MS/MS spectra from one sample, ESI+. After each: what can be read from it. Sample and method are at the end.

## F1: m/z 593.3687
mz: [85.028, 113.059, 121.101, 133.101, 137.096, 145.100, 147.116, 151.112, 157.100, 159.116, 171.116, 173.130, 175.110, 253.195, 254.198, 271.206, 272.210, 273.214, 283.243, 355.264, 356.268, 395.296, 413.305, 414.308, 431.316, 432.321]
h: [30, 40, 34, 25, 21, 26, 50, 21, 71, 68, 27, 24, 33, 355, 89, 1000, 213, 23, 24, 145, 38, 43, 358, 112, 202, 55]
ann: [null, null, null, null, null, null, "C11H15+", null, null, "C12H15+", null, null, null, "C19H25+", null, "C19H27O+", null, null, null, null, null, null, "C27H41O3+", null, "C27H43O4+", null]
Interpretation: Tentatively CC1C2C(CC3C4CC=C5CC(O)CCC5(C)C4CCC32C)OC12CCC(C)(COC1OC(CO)C(O)C(O)C1O)O2 or a related isomer (C33H52O9, [M+H]+). RT = 4.2 min

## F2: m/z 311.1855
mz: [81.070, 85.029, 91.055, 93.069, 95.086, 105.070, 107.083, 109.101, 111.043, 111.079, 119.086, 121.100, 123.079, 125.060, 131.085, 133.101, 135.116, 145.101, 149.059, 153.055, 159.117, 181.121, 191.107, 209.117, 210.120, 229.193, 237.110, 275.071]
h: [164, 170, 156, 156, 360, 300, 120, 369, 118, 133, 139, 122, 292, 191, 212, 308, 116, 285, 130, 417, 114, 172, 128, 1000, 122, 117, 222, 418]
ann: ["C6H9+", "C4H5O2+", "C7H7+", "C7H9+", "C7H11+", "C8H9+", null, "C8H13+", "C6H7O2+", "C7H11O+", "C9H11+", "C9H13+", null, "C7H9O2+", "C10H11+", "C10H13+", "C10H15+", "C11H13+", "C9H9O2+", "C8H9O3+", "C12H15+", "C11H17O2+", "C12H15O2+", "C12H17O3+", null, null, null, null]
Interpretation: Ion formula probably C17H27O5+. RT = 4.3 min.
Chance of each structure for C17H26O5 [M+H]+: 25% Botrydial, CC(=O)OC1CC(C)C(C=O)C2(O)C1C(C)(C)CC2(C)C=O | 4% 10-dehydroxy dihydrobotrydialone, CC(=O)OC1CC(C)C2COC(=O)C3(C)CC(C)(C)C1C23O | 3% C=C1C(O)CC2C(O)C3(C)CC(OC(C)=O)C(C)(C)C3C12O | 68% none of these

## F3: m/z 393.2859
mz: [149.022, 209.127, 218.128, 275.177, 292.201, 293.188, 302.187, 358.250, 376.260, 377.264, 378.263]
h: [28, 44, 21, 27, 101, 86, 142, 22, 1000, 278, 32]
ann: [null, "C11H17N2O2+", null, null, "C16H26N3O2+", null, "C19H26O3+•", null, "C21H34N3O3+", null, null]
Interpretation: Tentatively CC(C)(C)C(=O)Nc1cc(NC(=O)C(C)(C)C)cc(NC(=O)C(C)(C)C)c1 (C21H33N3O3, [M+NH4]+). RT = 4.4 min.
Chance of each structure for C21H33N3O3 [M+NH4]+: 67% CC(C)(C)C(=O)Nc1cc(NC(=O)C(C)(C)C)cc(NC(=O)C(C)(C)C)c1 | 5% N-[3,5-bis(2-methylbutanoylamino)phenyl]-2-methylbutanamide, CCC(C)C(=O)Nc1cc(NC(=O)C(C)CC)cc(NC(=O)C(C)CC)c1 | 28% none of these

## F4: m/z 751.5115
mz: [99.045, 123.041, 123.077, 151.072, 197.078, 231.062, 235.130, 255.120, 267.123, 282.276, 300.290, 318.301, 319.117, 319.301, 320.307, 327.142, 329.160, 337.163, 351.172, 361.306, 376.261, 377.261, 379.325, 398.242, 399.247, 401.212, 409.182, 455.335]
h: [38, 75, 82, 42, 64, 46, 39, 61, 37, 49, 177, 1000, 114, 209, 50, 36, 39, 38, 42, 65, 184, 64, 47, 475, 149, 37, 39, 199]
ann: [null, null, null, null, "C6H9N6O2+", "C9H7N6O2+", null, "C9H15N6O3+", null, null, "C18H38NO2+", "C21H38N2+•", null, null, null, null, null, null, null, null, null, null, null, "C23H32N3O3+", null, null, null, "C26H47O6+"]
Interpretation: Tentatively CC(C)(C)C(=O)Nc1cc(NC(=O)C(C)(C)C)cc(NC(=O)C(C)(C)C)c1 (C21H33N3O3, [2M+H]+). Another ion of the same compound would help confirm this. RT = 4.4 min

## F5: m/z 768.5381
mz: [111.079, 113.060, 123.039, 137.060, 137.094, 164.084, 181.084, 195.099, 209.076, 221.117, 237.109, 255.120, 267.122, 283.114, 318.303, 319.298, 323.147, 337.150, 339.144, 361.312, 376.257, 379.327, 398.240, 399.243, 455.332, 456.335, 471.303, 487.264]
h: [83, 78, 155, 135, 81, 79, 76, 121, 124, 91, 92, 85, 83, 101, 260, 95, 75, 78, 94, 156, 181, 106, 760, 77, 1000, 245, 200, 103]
ann: [null, "C6H9O2+", null, "C8H9O2+", null, null, null, "C7H11N6O+", "C6H13N2O6+", "C13H17O3+", "C9H13N6O2+", "C9H15N6O3+", null, "C10H15N6O4+", "C21H38N2+•", null, null, "C15H21N4O5+", "C18H19N4O3+", null, null, "C18H43N4O4+", null, null, "C22H43N6O4+", null, "C22H41N5O6+•", "C24H35N6O5+"]
Interpretation: Tentatively CC(C)(C)C(=O)Nc1cc(NC(=O)C(C)(C)C)cc(NC(=O)C(C)(C)C)c1 (C21H33N3O3, [2M+NH4]+). Another ion of the same compound would help confirm this. RT = 4.4 min

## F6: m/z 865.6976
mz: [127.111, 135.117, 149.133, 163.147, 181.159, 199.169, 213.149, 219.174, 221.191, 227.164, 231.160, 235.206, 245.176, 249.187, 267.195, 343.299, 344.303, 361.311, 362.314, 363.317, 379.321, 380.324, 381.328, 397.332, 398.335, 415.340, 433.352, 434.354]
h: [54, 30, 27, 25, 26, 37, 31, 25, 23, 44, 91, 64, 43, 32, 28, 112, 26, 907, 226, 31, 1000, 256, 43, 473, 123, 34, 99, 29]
ann: ["C8H15O+", null, null, null, null, null, null, null, null, "C13H23O3+", null, null, null, null, null, "C24H39O+", null, "C24H41O2+", null, null, "C24H43O3+", null, null, "C24H45O4+", null, null, "C24H49O6+", null]
Interpretation: Ion formula probably C48H97O12+. Another ion of the same compound would help confirm this. RT = 4.5 min

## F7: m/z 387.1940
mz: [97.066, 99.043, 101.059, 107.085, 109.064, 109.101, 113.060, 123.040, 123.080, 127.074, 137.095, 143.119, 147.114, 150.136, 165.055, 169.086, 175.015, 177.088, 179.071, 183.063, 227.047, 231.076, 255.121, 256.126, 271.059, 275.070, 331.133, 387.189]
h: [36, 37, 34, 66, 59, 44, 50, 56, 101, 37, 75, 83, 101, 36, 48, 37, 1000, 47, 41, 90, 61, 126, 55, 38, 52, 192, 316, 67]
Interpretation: Small ions: 107.085 C8H11+. No formula scored well. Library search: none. RT = 4.5 min

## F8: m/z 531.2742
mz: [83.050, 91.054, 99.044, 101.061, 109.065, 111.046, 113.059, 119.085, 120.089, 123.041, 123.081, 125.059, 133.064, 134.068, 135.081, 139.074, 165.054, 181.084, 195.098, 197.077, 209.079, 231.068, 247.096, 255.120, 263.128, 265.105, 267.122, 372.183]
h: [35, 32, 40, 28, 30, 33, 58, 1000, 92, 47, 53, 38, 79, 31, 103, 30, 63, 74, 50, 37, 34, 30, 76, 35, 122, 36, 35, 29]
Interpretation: Small ions: 119.085 C9H11+, 113.059 C6H9O2+. No formula scored well. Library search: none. RT = 4.6 min

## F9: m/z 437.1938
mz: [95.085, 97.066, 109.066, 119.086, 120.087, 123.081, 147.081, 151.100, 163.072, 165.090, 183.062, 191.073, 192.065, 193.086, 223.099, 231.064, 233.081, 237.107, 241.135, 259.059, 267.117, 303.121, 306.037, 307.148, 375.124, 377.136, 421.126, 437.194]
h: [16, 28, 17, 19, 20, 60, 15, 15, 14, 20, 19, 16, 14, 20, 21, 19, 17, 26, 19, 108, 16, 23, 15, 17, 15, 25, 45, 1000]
ann: ["C7H11+", null, null, "C9H11+", null, null, "C10H11O+", null, "C8H12NaO2+", "C10H13O2+", "C7H12NaO4+", null, null, "C11H13O3+", null, "C13H11O4+", "C13H13O4+", null, null, "C14H11O5+", "C21H15+", null, null, null, null, "C21H22NaO5+", null, "precursor"]
Interpretation: Ion formula probably C24H30NaO6+. RT = 4.6 min

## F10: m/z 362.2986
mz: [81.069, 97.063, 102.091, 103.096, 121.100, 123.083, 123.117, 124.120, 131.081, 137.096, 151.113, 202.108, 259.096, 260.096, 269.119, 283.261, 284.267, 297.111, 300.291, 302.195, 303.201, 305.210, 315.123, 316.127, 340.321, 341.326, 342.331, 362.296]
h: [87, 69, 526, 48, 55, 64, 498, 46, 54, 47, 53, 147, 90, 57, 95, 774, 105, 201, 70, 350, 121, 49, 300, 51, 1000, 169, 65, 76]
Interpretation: Small ions: 131.081 C5H11N2O2+, 81.069 C6H9+. No formula scored well. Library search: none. RT = 4.9 min

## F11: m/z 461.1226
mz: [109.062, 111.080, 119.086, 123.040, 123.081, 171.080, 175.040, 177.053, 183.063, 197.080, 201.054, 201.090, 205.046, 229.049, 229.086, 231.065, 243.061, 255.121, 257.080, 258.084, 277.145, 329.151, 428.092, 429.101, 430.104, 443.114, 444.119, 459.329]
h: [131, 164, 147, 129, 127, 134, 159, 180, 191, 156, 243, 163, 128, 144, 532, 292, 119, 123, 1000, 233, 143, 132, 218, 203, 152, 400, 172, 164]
ann: [null, "C7H11O+", "C9H11+", null, null, "C12H11O+", null, null, null, "C10H13O4+", "C12H9O3+", "C13H13O2+", null, "C13H9O4+", "C14H13O3+", "C13H11O4+", null, null, "C15H13O4+", null, null, null, null, null, "C25H18O7+•", null, null, null]
Interpretation: Ion formula probably C26H21O8+. RT = 5.0 min

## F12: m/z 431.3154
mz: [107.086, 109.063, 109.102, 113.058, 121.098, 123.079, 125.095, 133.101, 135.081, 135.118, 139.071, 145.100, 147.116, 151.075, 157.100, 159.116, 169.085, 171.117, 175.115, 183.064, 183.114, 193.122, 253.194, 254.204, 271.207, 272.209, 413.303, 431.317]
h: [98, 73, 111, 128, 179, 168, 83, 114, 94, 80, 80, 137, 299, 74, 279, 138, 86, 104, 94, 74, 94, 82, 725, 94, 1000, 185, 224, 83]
ann: ["C8H11+", null, "C8H13+", null, null, null, "C8H13O+", "C10H13+", "C9H11O+", null, null, "C11H13+", "C11H15+", "C9H11O2+", "C12H13+", "C12H15+", "C9H13O3+", "C13H15+", null, "C9H11O4+", null, "C12H17O2+", "C19H25+", null, null, null, null, null]
Interpretation: Ion C27H43O4+, likely [M+H]+ of C27H42O4; structure open. RT = 5.2 min

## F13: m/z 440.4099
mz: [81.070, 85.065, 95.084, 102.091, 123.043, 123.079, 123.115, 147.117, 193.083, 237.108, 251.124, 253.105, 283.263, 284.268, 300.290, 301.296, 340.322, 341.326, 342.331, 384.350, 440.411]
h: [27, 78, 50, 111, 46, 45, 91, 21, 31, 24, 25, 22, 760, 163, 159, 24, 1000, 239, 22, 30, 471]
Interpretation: Ion C27H54NO3+, likely [M+H]+ of C27H53NO3; structure open. RT = 5.2 min

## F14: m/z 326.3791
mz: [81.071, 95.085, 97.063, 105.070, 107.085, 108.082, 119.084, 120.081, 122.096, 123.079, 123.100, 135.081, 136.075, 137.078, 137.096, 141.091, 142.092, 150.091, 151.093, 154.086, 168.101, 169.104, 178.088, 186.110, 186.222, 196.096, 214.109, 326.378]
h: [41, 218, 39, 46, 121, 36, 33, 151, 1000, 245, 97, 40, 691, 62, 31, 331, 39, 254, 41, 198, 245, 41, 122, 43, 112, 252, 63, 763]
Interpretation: Ion formula probably C22H48N+. This scan alone may not settle the call. RT = 5.3 min

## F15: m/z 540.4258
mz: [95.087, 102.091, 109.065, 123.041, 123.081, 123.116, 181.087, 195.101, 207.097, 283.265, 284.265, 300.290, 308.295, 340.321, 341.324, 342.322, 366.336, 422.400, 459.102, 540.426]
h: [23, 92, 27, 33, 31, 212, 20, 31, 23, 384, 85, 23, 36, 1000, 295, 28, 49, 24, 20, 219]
ann: [null, "C5H12NO+", null, null, null, "C9H15+", null, null, null, null, null, null, null, "C21H42NO2+", null, null, "C23H44NO2+", null, null, "precursor"]
Interpretation: Ion C31H58NO6+, likely [M+H]+ of C31H57NO6; structure open. Class: Fatty Acyls. RT = 5.3 min.
Chance of each structure for C31H57NO6 [M+H]+: 23% CCCCCCCCCCCCCCCC(=O)OCCN1C(C)(C)CC(OC(=O)CCC(=O)O)CC1(C)C (in silico) | 77% none of these

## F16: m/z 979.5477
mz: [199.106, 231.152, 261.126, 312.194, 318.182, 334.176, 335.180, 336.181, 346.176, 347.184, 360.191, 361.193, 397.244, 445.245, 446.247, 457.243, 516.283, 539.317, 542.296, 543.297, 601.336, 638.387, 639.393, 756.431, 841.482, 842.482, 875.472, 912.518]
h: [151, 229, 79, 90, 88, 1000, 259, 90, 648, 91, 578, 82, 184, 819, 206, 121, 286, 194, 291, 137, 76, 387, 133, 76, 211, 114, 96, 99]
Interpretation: No formula scored well. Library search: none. RT = 5.3 min

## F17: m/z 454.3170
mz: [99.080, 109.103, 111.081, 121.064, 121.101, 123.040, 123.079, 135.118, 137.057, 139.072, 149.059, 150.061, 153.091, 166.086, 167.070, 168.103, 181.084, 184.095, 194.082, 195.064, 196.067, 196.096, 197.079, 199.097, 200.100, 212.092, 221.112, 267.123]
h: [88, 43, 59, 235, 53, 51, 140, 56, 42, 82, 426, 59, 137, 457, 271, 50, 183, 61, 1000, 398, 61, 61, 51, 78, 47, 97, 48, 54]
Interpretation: Small ions: 166.086 C9H12NO2+, 153.091 C9H13O2+, 121.101 C9H13+, 121.064 C8H9O+, 99.080 C6H11O+. No formula scored well. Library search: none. RT = 5.5 min

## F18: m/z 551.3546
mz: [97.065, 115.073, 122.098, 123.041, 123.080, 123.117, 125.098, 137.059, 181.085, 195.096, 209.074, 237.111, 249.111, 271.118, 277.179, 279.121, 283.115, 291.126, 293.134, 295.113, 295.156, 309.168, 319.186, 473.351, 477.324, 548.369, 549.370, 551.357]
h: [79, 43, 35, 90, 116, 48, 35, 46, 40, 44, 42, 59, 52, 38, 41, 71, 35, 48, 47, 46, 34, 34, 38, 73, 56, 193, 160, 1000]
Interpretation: Small ions: 123.117 C9H15+, 97.065 C6H9O+. No formula scored well. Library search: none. RT = 5.5 min

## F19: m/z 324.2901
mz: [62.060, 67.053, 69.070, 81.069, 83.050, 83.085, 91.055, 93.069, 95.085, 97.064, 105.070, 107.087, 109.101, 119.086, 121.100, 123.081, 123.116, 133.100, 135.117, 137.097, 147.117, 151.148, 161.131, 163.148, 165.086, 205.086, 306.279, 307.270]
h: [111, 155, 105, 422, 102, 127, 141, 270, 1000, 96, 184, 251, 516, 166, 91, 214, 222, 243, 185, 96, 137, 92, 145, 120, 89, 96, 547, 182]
ann: ["C2H8NO+", "C5H7+", "C5H9+", "C6H9+", "C5H7O+", "C6H11+", "C7H7+", "C7H9+", "C7H11+", "C6H9O+", "C8H9+", null, "C8H13+", "C9H11+", "C9H13+", null, "C9H15+", "C10H13+", "C10H15+", "C9H13O+", "C11H15+", "C11H19+", null, "C12H19+", null, null, "C20H36NO+", null]
Interpretation: Ion C20H38NO2+, likely [M+H]+ of C20H37NO2; structure open. RT = 5.5 min

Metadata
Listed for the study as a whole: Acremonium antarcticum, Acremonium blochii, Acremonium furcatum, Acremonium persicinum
Acquired on: impact HD
Preparation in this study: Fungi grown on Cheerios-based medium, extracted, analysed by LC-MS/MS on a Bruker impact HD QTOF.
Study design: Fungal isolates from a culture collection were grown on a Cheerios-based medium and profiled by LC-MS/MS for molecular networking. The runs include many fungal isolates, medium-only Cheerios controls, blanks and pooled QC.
Sample: method: LC-MS/MS, Bruker impact HD; medium: Cheerios-based medium
Data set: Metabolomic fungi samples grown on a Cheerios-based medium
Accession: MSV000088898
